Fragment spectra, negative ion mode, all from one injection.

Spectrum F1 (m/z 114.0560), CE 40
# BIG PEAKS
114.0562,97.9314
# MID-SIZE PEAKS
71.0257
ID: Ion formula probably C5H8NO2-. This scan alone may not settle the call. The spectrum may be mixed. Elutes at 2.5 min.

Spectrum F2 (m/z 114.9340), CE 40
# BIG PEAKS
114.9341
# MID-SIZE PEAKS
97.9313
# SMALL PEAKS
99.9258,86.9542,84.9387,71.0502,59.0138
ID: No confident formula. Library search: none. Elutes at 2.5 min.

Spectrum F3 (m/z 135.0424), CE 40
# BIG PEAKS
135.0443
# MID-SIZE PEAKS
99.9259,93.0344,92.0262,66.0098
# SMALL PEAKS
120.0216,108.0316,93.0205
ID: Likely formula C4H4N6 ([M-H]-, ion C4H3N6-). The spectrum may be mixed. Elutes at 2.5 min.

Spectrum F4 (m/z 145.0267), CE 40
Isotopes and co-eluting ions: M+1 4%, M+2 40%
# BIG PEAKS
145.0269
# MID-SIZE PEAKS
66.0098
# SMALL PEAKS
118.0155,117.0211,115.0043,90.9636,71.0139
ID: Likely formula C5H2N6 ([M-H]-, ion C5HN6-). Elutes at 2.5 min.

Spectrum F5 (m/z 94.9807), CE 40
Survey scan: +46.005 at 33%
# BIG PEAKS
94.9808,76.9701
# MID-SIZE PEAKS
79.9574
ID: Likely formula CH4O3S ([M-H]-, ion CH3O3S-). This scan alone may not settle the call. Elutes at 2.5 min.
Ranked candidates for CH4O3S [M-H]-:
0.27 Methanesulfonic acid, CS(=O)(=O)O
0.08 C=S(=O)(O)O
0.65 none of these
Peak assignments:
94.9808 precursor
76.9701 CHO2S- (H2O lost)

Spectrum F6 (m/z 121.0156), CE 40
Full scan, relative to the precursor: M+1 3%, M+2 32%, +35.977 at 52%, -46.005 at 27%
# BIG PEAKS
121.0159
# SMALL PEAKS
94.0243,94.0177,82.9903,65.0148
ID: Ion formula probably C4HN4O-. This scan alone may not settle the call. Elutes at 2.5 min.

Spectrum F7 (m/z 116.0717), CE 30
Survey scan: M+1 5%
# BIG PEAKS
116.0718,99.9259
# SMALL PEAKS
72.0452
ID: Ion formula probably C5H10NO2-. Elutes at 2.5 min.

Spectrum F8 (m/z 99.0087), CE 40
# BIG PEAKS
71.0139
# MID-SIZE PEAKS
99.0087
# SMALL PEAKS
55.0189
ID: Likely formula C4H4O3 ([M-H]-, ion C4H3O3-). The spectrum may be mixed. Elutes at 2.6 min.
Peak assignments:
99.0087 precursor
71.0139 C3H3O2- (CO lost)
55.0189 C3H3O- (CO2 lost)

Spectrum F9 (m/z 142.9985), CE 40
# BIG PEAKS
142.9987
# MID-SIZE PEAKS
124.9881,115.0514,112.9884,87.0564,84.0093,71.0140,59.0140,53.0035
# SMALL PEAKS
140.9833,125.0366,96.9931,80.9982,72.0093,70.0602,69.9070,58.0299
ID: Ion formula probably C5H3O5-. The spectrum may be mixed. Elutes at 2.6 min.

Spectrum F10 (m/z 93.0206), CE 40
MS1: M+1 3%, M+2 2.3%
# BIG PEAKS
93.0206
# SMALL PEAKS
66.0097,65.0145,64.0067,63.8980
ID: Likely formula C3H2N4 ([M-H]-, ion C3HN4-). Elutes at 2.6 min.

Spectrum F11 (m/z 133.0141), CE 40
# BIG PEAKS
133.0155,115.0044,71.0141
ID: The ion is C4H5O5-. This scan alone may not settle the call. The spectrum may be mixed. Elutes at 2.6 min.
Peak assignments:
133.0155 precursor
115.0044 C4H3O4- (H2O lost)
71.0141 C3H3O2- (CH2O3 lost)

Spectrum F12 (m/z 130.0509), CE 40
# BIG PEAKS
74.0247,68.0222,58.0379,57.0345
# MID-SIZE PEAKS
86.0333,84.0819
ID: The ion is C5H8NO3-. The spectrum may be mixed. Elutes at 2.6 min.

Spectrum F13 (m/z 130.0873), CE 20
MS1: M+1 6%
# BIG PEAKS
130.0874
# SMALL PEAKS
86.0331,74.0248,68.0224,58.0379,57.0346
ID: The ion is C6H12NO2-. Elutes at 2.6 min.

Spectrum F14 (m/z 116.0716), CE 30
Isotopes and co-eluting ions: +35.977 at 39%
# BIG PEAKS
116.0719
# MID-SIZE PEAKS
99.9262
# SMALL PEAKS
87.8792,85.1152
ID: Ion formula probably C5H10NO2-. Elutes at 2.6 min.

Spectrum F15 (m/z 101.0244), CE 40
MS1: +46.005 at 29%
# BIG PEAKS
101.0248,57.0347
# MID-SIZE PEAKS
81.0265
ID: The ion is C4H5O3-. This scan alone may not settle the call. Elutes at 2.6 min.
Peak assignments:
101.0248 precursor
57.0347 C3H5O- (CO2 lost)

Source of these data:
Instrument: Thermo Orbitrap Exploris 120
Run type: pooled QC
Sample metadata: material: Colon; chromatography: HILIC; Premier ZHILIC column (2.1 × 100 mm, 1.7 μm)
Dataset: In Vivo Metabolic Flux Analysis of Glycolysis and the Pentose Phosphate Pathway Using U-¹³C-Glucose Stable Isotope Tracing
